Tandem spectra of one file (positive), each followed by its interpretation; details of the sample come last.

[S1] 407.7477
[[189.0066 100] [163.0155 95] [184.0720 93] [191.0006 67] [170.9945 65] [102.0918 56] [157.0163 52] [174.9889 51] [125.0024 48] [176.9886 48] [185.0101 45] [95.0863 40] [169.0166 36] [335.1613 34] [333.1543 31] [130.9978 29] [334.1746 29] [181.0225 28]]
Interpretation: Fragments with one fitting formula: 102.0918 C5H12NO+, 95.0863 C7H11+. Retention time: 506 s.

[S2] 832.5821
[[649.5140 100] [146.9805 71](C2H5NaO4P+) [184.0714 67] [773.5045 58](C43H75NaO8P+ (loss of C3H9N)) [832.5874 55](C46H84NNaO8P+ (precursor)) [650.5193 54](C37H74NNaO4P+ (loss of C9H10O4)) [774.5007 20](C42H74NNaO8P+ (loss of C4H10)) [648.5107 14] [627.5403 11](C36H77NaO4P+) [647.4980 10] [830.5673 8] [341.3022 7](C21H41O3+) [548.3105 6](C28H48NNaO6P+) [651.5180 6] [109.1165 6] [625.5137 6] [517.2277 5] [135.1356 5]]
Interpretation: Best ion formula, uncertain: C46H84NNaO8P+. Class: Glycerophospholipids. Confidence 0.61. Retention time: 607 s.

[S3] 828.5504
[[184.0722 100] [645.4844 76] [828.5494 54](C46H80NNaO8P+ (precursor)) [769.4755 52](C43H71NaO8P+ (loss of C3H9N)) [146.9817 39](C2H5NaO4P+) [646.4899 32] [770.4827 19](C43H72NaO8P+•) [623.5013 12] [647.4942 9] [771.4931 7](C43H73NaO8P+ (loss of C3H7N)) [624.5056 6] [164.9911 6](C2H7NaO5P+)]
Interpretation: Best ion formula, uncertain: C46H80NNaO8P+. Confidence 0.89. Retention time: 521 s.

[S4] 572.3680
[[513.2942 100](C25H47NaO7P+ (loss of C3H9N)) [104.1058 26](C5H14NO+) [514.2976 22] [478.3304 21](C24H49NO6P+ (loss of C4H7NaO)) [146.9828 18](C4H4O4P+) [515.3035 13] [502.3203 9] [163.0110 9] [479.3352 9] [105.1328 7] [188.9988 7] [572.3666 7](C28H56NNaO7P+ (precursor)) [335.1659 7] [455.0879 7] [356.2139 6] [435.7152 6] [266.0146 6] [243.0636 6]]
Interpretation: Probably LPC 20:1, C28H56NO7P, as [M+Na]+. Confidence 0.76. Retention time: 440 s.

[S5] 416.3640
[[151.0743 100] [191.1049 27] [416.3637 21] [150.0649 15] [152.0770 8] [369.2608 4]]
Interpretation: Candidate ion formulas, none certain: C26H46N3O+ (score 0.09, explains 46%). Retention time: 602 s.

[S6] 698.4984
[[119.0854 100](C9H11+) [184.0718 17] [135.0776 12] [91.0530 7](C7H7+) [682.4733 6] [120.0921 6] [117.0957 5] [371.1163 5] [267.2591 5] [97.1012 5](C7H13+) [570.4680 5] [681.4736 5](C42H65O7+ (loss of NH3)) [654.4716 5](C40H64NO6+ (loss of C2H4O)) [302.9909 5] [94.9282 5] [184.2241 5] [355.0743 5] [429.1069 5]]
Interpretation: Best ion formula, uncertain: C42H68NO7+. Confidence 0.73. Retention time: 600 s.

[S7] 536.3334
[[184.0720 100] [518.3239 22](C26H49NO7P+ (loss of H2O)) [104.1071 14](C5H14NO+) [185.0752 7] [124.9987 6](C2H6O4P+) [519.3253 5] [500.3120 4](C26H47NO6P+ (loss of 2 H2O))]
Interpretation: Likely formula C26H50NO8P ([M+H]+, ion C26H51NO8P+). Confidence 0.80. Retention time: 320 s.

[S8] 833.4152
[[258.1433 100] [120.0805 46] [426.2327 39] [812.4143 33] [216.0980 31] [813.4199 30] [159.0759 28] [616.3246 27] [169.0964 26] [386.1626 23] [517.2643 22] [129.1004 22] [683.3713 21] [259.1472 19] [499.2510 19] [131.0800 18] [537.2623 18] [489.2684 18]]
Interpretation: Fragments with one fitting formula: 131.0800 C5H11N2O2+, 120.0805 C8H10N+. Retention time: 269 s.

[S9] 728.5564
[[184.0708 100] [337.2714 86](C21H37O3+) [339.2793 19] [338.2759 16] [392.2902 13](C20H43NO4P+) [307.2965 11](C21H39O+) [185.0788 6] [164.1565 5] [306.2768 5](C20H36NO+) [124.9997 5](C2H6O4P+) [306.3001 5] [135.1169 5](C10H15+) [587.5461 4] [176.1510 4]]
Interpretation: Composition C41H79NO7P+; not identified further. Confidence 1.00. Retention time: 550 s.

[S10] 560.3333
[[184.0724 100] [542.3237 21](C28H49NO7P+ (loss of H2O)) [104.1070 12](C5H14NO+) [543.3224 8] [524.3125 5](C28H47NO6P+ (loss of 2 H2O)) [185.0767 5]]
Interpretation: Likely formula C28H50NO8P ([M+H]+, ion C28H51NO8P+). Class: Glycerophospholipids. Confidence 0.99. Retention time: 328 s.

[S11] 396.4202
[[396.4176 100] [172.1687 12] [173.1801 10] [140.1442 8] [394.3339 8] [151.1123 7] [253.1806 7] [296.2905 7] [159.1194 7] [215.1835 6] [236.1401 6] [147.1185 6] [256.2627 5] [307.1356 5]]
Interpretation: Best ion formula, uncertain: C26H54NO+. A better scan would help confirm this. Retention time: 603 s.

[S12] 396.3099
[[396.3091 100](C23H42NO4+ (precursor)) [85.0290 59](C4H5O2+) [144.1017 34](C7H14NO2+) [235.2048 13](C16H27O+ (loss of C7H15NO3)) [217.1938 11](C16H25+ (loss of C7H17NO4)) [109.1015 9](C8H13+) [133.0996 9] [95.0864 9](C7H11+) [86.0323 8] [121.1031 6] [129.0741 5] [147.1162 5](C11H15+) [175.1441 5] [105.0678 4] [253.1409 4](C14H21O4+ (loss of C9H21N)) [296.2919 4](C19H38NO+ (loss of C4H4O3)) [218.1988 3] [179.1477 3]]
Interpretation: Likely formula C23H42NO4 ([M]+, ion C23H42NO4+). Class: Fatty Acyls. A better scan would help confirm this. Confidence 0.88. Retention time: 359 s.

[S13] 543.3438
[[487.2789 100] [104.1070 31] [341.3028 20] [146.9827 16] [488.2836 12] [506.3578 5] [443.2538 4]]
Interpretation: Neutral losses: C4H8 to 487.2789. Fragments with one fitting formula: 104.1070 C5H14NO+. Retention time: 434 s.

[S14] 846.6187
[[546.3516 100] [487.2805 65](C25H44O7P+) [146.9802 34](C3HNO6+•) [547.3547 27] [488.2807 18] [341.3051 16](C21H41O3+) [184.0746 11] [164.9915 5] [548.3639 5] [504.3426 5](C26H51NO6P+) [502.3334 4]]
Interpretation: Best ion formula, uncertain: C46H89NO10P+. A better scan would help confirm this. Confidence 0.78. Retention time: 425 s.

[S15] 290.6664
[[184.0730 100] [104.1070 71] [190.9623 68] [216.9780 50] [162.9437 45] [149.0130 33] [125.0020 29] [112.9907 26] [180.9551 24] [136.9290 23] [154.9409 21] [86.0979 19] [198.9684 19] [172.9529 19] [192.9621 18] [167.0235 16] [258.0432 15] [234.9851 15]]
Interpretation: No confident match or formula. Retention time: 431 s.

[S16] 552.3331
[[184.0728 100] [534.3203 19](C26H49NO8P+ (loss of H2O)) [481.2580 13] [518.2037 11] [104.1103 9] [535.3185 8] [236.0536 8] [354.0860 7] [552.3270 7](C26H51NO9P+ (precursor)) [187.0410 7] [131.0322 7] [409.0560 7] [288.0348 7] [310.9399 7] [189.0853 7] [308.0860 7] [305.9315 6] [210.1014 6]]
Interpretation: A weak lead: LPC 18:2;O2, C26H50NO9P, [M+H]+. A better scan would help confirm this. Confidence 0.67. Retention time: 293 s.

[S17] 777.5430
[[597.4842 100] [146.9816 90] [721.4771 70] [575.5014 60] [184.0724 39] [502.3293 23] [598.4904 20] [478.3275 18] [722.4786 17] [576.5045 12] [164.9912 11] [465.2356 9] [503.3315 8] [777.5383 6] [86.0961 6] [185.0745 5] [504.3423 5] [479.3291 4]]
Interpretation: Neutral losses: C4H8 to 721.4771, C6H12O6 to 597.4842. Fragments with one fitting formula: 86.0961 C5H12N+. Retention time: 442 s.

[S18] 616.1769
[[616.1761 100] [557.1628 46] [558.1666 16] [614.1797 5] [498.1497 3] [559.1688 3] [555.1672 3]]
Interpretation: Candidate ion formulas, none certain: C28H30N3O13+ (score 0.22, explains 90%). Retention time: 337 s.

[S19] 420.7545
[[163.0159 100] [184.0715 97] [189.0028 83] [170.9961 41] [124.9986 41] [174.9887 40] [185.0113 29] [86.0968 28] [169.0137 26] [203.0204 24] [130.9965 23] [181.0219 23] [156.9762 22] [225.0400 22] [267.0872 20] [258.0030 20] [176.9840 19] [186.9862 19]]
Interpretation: Fragments with one fitting formula: 86.0968 C5H12N+. Retention time: 518 s.

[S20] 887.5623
[[627.5355 100](C41H71O4+) [341.3053 56](C21H41O3+) [628.5398 50](C41H72O4+•) [625.5190 23] [339.2883 21](C21H39O3+) [184.0732 18] [830.5626 14](C45H83O11P+•) [283.0251 13] [203.1782 12](C15H23+) [342.3084 11] [629.5340 11](C37H73O7+) [626.5343 10] [269.2253 10](C20H29+) [104.1051 9] [478.3364 8] [107.0873 8] [119.0846 8](C9H11+) [265.2543 7]]
Interpretation: Best ion formula, uncertain: C47H84O13P+. Confidence 0.76. Retention time: 429 s.

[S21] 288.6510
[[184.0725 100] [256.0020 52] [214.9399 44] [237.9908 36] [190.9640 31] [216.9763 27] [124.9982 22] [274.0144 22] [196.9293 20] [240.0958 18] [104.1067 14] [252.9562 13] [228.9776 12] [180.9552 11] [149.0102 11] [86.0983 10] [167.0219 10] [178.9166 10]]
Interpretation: No annotation. Retention time: 379 s.

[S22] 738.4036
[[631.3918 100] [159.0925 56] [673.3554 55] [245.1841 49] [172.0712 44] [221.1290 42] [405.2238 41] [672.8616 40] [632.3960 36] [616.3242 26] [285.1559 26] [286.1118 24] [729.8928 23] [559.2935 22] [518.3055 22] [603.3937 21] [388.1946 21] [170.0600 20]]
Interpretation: No confident match or formula. Retention time: 258 s.

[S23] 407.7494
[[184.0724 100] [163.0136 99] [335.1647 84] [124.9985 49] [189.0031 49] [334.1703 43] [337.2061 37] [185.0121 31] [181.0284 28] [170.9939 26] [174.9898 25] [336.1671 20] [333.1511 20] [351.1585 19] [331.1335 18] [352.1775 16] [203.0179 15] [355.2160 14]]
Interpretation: Unknown. Retention time: 470 s.

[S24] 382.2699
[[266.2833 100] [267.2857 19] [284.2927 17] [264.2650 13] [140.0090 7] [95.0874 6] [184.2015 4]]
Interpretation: Composition C18H41NO5P+; not identified further. Retention time: 360 s.

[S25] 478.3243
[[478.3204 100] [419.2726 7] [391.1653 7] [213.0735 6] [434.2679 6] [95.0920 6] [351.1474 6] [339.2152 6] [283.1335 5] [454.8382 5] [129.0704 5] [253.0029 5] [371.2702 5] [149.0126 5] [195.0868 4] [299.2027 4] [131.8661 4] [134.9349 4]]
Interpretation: Best ion formula, uncertain: C33H40N3+. A better scan would help confirm this. Retention time: 419 s.

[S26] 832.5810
[[146.9808 100](C2H5NaO4P+) [184.0724 81] [649.5150 80] [832.5801 75](C46H84NNaO8P+ (precursor)) [647.4976 54] [773.5078 44](C43H75NaO8P+ (loss of C3H9N)) [650.5167 36] [830.5676 34] [771.4940 28] [648.4985 27] [646.4860 25] [774.5088 20] [627.5320 19] [772.4976 18] [829.5509 14] [770.4771 13] [645.4835 12] [625.5103 11]]
Interpretation: Best ion formula, uncertain: C46H84NNaO8P+. A better scan would help confirm this. Confidence 0.76. Retention time: 730 s.

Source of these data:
Sample origin: Mus musculus
Acquired on: impact
Study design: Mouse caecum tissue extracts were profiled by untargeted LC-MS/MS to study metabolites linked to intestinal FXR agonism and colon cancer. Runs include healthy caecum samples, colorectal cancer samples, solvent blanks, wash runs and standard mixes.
Sample metadata: method: C18 RP-UHPLC, Bruker Maxis Impact, positive ESI; material: caecum tissue; extract: methanol-water (1:1); health: colorectal cancer
Dataset: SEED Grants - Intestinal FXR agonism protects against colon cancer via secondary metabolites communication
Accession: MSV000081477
